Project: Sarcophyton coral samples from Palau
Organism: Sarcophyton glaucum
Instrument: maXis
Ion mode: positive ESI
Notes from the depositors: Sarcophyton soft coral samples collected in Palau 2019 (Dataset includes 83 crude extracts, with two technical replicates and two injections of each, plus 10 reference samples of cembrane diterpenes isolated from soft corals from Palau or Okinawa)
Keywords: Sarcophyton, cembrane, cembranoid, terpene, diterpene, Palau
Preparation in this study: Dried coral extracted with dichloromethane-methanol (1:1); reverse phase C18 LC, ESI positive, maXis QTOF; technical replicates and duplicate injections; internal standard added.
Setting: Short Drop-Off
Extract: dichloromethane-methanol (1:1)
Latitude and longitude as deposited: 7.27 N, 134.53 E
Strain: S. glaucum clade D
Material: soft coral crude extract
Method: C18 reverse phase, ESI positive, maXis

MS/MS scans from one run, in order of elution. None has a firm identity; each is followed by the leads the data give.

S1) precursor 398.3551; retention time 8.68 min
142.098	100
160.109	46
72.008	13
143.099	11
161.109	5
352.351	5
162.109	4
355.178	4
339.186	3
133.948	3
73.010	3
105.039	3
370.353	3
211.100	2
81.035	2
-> Small ions: 142.098 C6H12N3O+, 72.008 C2H2NO2+.

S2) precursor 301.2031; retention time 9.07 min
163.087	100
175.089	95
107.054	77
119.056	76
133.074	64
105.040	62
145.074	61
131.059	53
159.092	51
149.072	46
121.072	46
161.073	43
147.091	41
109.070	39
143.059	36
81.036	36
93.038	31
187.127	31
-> No annotation.

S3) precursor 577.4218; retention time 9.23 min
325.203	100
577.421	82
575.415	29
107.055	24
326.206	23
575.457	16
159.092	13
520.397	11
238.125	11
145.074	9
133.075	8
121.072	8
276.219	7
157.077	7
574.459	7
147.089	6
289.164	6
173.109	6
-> Unassigned.

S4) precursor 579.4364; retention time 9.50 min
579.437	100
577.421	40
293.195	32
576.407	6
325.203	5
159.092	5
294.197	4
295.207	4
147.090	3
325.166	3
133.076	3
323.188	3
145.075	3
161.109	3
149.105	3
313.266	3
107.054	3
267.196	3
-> Not annotated.

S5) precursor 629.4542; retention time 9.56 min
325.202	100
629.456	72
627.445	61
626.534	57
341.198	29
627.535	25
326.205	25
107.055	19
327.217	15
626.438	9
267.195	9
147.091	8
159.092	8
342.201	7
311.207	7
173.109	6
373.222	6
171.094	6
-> Unknown.

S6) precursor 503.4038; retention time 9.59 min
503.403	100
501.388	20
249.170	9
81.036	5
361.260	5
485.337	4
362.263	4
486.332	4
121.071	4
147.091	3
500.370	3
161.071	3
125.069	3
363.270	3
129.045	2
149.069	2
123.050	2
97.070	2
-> Small ions: 129.045 C8H5N2+.

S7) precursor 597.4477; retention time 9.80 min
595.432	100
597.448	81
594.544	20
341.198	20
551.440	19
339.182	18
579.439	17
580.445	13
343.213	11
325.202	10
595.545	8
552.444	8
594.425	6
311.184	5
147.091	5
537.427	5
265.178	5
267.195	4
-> Precursor loses CH2O2 to 551.440.

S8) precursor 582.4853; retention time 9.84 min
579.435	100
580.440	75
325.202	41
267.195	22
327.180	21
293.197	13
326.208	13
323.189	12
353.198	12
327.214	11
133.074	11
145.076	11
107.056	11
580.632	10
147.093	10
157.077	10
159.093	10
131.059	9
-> Small ions: 145.076 C9H9N2+.
